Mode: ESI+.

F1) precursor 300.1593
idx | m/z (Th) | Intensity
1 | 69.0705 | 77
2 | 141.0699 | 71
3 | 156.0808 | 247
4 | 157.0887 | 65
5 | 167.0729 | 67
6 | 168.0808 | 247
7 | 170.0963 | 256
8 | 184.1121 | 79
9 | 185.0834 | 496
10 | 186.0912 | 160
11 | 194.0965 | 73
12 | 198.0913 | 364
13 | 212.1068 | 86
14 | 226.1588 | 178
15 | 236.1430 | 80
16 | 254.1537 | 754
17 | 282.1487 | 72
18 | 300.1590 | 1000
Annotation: C18H22NO3+; most likely C18H21NO3 as [M+H]+. No structure assigned. Estimated probability 0.86. Retention time: 4.2 min.
Annotated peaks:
69.0705 C5H9+
141.0699 C11H9+
156.0808 C11H10N+
168.0808 C12H10N+
170.0963 C12H12N+
184.1121 C13H14N+
185.0834 C12H11NO+•
186.0912 C12H12NO+
194.0965 C14H12N+
198.0913 C13H12NO+
212.1068 C14H14NO+ (C4H8O2 lost)
226.1588 C16H20N+ (C2H2O3 lost)
236.1430 C17H18N+ (CH2O2 + H2O lost)
254.1537 C17H20NO+ (CH2O2 lost)
282.1487 C18H20NO2+ (H2O lost)
300.1590 C18H22NO3+ precursor

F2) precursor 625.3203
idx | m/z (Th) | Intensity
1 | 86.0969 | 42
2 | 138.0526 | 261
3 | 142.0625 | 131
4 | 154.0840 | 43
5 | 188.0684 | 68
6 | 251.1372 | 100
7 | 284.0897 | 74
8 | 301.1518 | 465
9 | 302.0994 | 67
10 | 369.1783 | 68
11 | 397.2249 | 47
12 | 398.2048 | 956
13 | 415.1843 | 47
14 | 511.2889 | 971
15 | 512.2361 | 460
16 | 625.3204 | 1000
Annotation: C31H46N4NaO8+; most likely C31H46N4O8 as [M+Na]+. No structure assigned. Estimated probability 0.86. Retention time: 4.1 min.
Annotated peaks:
86.0969 C5H12N+
138.0526 C5H9NNaO2+
142.0625 C8H9NNa+
154.0840 C6H13NNaO2+
188.0684 C9H11NNaO2+
251.1372 C11H20N2NaO3+
284.0897 C14H15NNaO4+
301.1518 C12H21N4O5+
302.0994 C11H16N3O7+
398.2048 C20H29N3NaO4+
511.2889 C26H40N4NaO5+
625.3204 C31H46N4NaO8+ precursor

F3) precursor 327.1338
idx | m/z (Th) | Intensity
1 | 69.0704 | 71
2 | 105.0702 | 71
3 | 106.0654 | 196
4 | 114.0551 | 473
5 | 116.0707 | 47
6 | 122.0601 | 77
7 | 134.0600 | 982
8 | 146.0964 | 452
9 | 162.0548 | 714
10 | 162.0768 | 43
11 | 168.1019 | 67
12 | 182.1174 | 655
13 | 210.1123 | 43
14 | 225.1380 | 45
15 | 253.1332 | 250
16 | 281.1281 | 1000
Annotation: C18H19N2O4+; most likely C18H18N2O4 as [M+H]+. No structure assigned. Class: Carboxylic acids and derivatives. Estimated probability 0.87. Retention time: 4.0 min.
Annotated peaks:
69.0704 C5H9+
105.0702 C8H9+
106.0654 C7H8N+
114.0551 C5H8NO2+
116.0707 C5H10NO2+
122.0601 C7H8NO+
134.0600 C8H8NO+
146.0964 C10H12N+
162.0548 C9H8NO2+
162.0768 C6H12NO4+
168.1019 C9H14NO2+
253.1332 C16H17N2O+ (C2H2O3 lost)

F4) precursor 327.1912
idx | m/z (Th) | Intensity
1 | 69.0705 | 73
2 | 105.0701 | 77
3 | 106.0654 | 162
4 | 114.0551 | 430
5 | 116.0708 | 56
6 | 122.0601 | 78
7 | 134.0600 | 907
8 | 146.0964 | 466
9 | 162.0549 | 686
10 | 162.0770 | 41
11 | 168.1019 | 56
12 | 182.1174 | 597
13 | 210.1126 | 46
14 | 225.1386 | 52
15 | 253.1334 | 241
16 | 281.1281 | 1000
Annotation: C16H27N2O5+; most likely C16H26N2O5 as [M+H]+. No structure assigned. A better scan would help confirm this. Estimated probability 0.91. Retention time: 4.0 min.
Annotated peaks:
69.0705 C5H9+
105.0701 C8H9+
106.0654 C7H8N+
114.0551 C5H8NO2+
116.0708 C5H10NO2+
122.0601 C7H8NO+
134.0600 C8H8NO+
146.0964 C10H12N+
162.0549 C9H8NO2+
162.0770 C6H12NO4+
168.1019 C9H14NO2+
182.1174 C10H16NO2+
210.1126 C11H16NO3+
225.1386 C15H17N2+

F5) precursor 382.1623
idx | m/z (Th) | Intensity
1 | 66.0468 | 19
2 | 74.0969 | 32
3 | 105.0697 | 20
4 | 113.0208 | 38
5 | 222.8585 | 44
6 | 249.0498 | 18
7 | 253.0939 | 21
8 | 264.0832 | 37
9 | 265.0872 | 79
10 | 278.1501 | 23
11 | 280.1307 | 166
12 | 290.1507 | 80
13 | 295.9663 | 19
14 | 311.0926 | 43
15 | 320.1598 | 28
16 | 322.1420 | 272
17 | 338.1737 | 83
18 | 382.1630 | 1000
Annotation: Tentative composition C20H25NNaO5+. Estimated probability 0.51. Retention time: 4.2 min.
Annotated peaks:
74.0969 C4H12N+
105.0697 C8H9+
113.0208 C3H6NaO3+
265.0872 C17H13O3+
280.1307 C16H19NNaO2+
322.1420 C18H21NNaO3+ (C2H4O2 lost)
338.1737 C19H25NNaO3+ (CO2 lost)
382.1630 C20H25NNaO5+ precursor

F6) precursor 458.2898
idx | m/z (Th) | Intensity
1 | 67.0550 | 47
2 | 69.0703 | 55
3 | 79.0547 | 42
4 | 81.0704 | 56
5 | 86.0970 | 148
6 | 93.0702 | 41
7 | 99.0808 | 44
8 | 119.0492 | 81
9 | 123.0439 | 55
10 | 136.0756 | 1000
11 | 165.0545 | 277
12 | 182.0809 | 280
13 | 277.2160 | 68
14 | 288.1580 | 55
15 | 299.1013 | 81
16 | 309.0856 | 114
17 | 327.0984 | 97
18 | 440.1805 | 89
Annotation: C27H40NO5+; most likely C27H39NO5 as [M+H]+. No structure assigned. Class: Carboxylic acids and derivatives. Estimated probability 0.89. Retention time: 4.0 min.
Annotated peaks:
67.0550 C5H7+
69.0703 C5H9+
79.0547 C6H7+
81.0704 C6H9+
86.0970 C5H12N+
93.0702 C7H9+
99.0808 C6H11O+
119.0492 C8H7O+
123.0439 C7H7O2+
136.0756 C8H10NO+
165.0545 C9H9O3+
182.0809 C9H12NO3+
277.2160 C18H29O2+

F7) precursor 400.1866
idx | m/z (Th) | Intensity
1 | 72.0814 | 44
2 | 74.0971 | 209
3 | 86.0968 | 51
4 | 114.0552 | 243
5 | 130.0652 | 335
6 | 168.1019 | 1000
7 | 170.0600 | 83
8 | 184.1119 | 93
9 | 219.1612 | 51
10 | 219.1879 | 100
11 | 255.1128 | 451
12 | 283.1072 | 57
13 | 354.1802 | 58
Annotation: Tentative composition C21H26N3O5+. Estimated probability 0.51. Retention time: 4.0 min.
Annotated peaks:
72.0814 C4H10N+
74.0971 C4H12N+
86.0968 C5H12N+
114.0552 C5H8NO2+
130.0652 C9H8N+
168.1019 C9H14NO2+
170.0600 C11H8NO+
184.1119 C13H14N+
255.1128 C15H15N2O2+

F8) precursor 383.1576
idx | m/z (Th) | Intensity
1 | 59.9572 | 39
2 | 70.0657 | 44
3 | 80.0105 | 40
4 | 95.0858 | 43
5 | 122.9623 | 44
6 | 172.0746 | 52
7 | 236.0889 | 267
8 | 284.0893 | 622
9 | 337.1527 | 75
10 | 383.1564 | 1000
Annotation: Tentative composition C19H24N2NaO5+. Estimated probability 0.53. Retention time: 4.0 min.
Annotated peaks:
70.0657 C4H8N+
80.0105 C2H3NNaO+
95.0858 C7H11+
172.0746 C9H11NNaO+
236.0889 C10H15NNaO4+
284.0893 C14H15NNaO4+ (C5H9NO lost)
337.1527 C18H22N2NaO3+ (CH2O2 lost)
383.1564 C19H24N2NaO5+ precursor

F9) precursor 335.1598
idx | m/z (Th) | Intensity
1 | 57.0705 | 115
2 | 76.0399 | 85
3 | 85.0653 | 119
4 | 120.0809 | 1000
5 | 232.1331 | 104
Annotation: C17H23N2O5+; most likely C17H22N2O5 as [M+H]+. No structure assigned. Estimated probability 0.81. Retention time: 4.1 min.
Annotated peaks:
57.0705 C4H9+
76.0399 C2H6NO2+
85.0653 C5H9O+
120.0809 C8H10N+
232.1331 C14H18NO2+

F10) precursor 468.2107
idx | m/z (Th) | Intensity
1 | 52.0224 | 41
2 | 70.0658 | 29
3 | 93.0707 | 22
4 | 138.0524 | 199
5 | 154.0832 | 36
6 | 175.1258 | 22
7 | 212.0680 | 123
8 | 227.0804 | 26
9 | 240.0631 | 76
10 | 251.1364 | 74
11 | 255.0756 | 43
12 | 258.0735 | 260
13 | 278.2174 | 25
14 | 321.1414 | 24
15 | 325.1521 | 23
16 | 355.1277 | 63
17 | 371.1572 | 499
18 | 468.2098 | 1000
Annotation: C23H31N3NaO6+; most likely C23H31N3O6 as [M+Na]+. No structure assigned. Another ion of the same compound would help confirm this. Estimated probability 0.88. Retention time: 4.1 min.
Annotated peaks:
70.0658 C4H8N+
93.0707 C7H9+
138.0524 C5H9NNaO2+
154.0832 C3H12N3O4+
227.0804 C11H12N2NaO2+
240.0631 C12H11NNaO3+
251.1364 C11H20N2NaO3+
325.1521 C17H22N2NaO3+
355.1277 C17H20N2NaO5+
468.2098 C23H31N3NaO6+ precursor

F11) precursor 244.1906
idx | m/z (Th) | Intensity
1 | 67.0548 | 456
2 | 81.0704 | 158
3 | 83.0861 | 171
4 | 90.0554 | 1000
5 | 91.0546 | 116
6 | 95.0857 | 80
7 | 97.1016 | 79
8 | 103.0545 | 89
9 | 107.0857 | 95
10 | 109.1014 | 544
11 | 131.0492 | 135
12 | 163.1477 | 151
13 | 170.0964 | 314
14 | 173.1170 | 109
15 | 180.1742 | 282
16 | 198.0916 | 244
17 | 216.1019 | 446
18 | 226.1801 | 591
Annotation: Tentatively the lipid FA 10:0 amide of alanine (C13H25NO3, [M+H]+). Estimated probability 0.54. Retention time: 4.0 min.
Annotated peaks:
67.0548 C5H7+
81.0704 C6H9+
83.0861 C6H11+
90.0554 C3H8NO2+
91.0546 C7H7+
95.0857 C7H11+
97.1016 C7H13+
103.0545 C8H7+
107.0857 C8H11+
109.1014 C8H13+
163.1477 C12H19+ (CH7NO3 lost)
173.1170 C9H17O3+ (C4H9N lost)
180.1742 C12H22N+ (CH2O2 + H2O lost)
226.1801 C13H24NO2+ (H2O lost)

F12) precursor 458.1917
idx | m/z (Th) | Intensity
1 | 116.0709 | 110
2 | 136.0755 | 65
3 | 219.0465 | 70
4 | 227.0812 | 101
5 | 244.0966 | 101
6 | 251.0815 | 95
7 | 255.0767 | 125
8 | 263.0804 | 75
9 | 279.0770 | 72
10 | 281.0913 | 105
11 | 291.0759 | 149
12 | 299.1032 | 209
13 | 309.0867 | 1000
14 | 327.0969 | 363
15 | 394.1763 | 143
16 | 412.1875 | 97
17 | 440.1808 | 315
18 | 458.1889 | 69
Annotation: C23H28N3O7+; most likely C23H27N3O7 as [M+H]+. No structure assigned. Retention time: 4.1 min.

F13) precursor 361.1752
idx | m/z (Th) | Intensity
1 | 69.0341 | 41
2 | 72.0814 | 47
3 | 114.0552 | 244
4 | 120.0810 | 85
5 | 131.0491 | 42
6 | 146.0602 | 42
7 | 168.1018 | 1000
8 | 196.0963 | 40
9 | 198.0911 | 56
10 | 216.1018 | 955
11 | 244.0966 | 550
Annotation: Fragments with one fitting formula: 120.0810 C8H10N+, 114.0552 C5H8NO2+. No formula scored well. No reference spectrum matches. Retention time: 4.0 min.

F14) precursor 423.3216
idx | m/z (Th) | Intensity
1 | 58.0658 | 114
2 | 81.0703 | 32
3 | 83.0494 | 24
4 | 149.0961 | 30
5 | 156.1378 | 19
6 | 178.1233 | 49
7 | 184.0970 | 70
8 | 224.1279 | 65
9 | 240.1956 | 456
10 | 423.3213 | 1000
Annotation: C24H43N2O4+; most likely C24H42N2O4 as [M+H]+. No structure assigned. Class: Carboxylic acids and derivatives. Estimated probability 0.89. Retention time: 4.1 min.
Ranked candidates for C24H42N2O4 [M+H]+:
CC1(C)CC2(CC(C)(C)N1)OC1(CCCCCCCCCCC1)N(CC(=O)O)C2=O (in silico) (15%)
not listed (85%)
Annotated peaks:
58.0658 C3H8N+
81.0703 C6H9+
83.0494 C5H7O+
149.0961 C10H13O+
156.1378 C9H18NO+
178.1233 C11H16NO+
184.0970 C9H14NO3+
224.1279 C12H18NO3+
240.1956 C14H26NO2+
423.3213 C24H43N2O4+ precursor

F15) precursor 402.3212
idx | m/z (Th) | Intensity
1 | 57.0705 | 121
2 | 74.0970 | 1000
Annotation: Tentative composition C22H44NO5+. Estimated probability 0.80. Retention time: 4.1 min.
Annotated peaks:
57.0705 C4H9+
74.0970 C4H12N+

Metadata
The study covers: Botrytis cinerea, Bacillus subtilis
Instrument: Q Exactive HF
Study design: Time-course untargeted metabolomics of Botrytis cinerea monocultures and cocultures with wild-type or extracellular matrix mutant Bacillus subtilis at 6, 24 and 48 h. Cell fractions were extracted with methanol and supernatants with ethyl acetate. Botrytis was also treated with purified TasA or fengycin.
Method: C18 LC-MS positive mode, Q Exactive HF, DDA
Title: Botrytis-Bacillus - Interaction
